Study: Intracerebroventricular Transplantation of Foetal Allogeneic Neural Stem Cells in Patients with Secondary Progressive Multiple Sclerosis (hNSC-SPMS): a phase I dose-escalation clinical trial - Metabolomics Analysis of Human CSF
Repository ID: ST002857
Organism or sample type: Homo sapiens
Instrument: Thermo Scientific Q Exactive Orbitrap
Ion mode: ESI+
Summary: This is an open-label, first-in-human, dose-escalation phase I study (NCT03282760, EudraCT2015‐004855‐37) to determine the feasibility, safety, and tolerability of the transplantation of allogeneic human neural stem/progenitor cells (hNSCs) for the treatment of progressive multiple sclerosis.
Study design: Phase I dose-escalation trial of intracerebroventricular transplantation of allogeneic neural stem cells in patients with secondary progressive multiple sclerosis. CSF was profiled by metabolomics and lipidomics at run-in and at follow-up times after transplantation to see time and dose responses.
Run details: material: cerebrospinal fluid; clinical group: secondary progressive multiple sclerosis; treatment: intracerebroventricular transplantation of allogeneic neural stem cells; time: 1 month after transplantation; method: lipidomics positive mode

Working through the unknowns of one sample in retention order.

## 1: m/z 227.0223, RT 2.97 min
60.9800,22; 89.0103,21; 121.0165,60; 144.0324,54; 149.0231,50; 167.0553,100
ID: Reads as siloxane background ion. Confidence 0.95. The spectrum may be mixed.

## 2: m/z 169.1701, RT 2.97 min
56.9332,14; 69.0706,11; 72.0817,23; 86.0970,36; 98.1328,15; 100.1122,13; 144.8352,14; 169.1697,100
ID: Assigned ions: 86.0970 C5H12N+, 72.0817 C4H10N+. Ion C10H21N2+, likely [M+H]+ of C10H20N2; structure open. Confidence 0.86.
Chance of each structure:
  21% 4-Piperidinopiperidine, C1CCN(C2CCNCC2)CC1 as [M+H]+
  3% 8-ethyl-8-aza-5-azoniaspiro[4.5]decane, CCN1CC[N+]2(CCCC2)CC1 as [M]+
  3% 3-N-but-2-ynylhexane-1,3-diamine, CC#CCNC(CCC)CCN as [M+H]+
  73% other

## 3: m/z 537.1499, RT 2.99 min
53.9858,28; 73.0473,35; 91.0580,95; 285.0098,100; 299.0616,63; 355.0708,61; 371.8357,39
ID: Reads as siloxane background ion. Confidence 0.95.
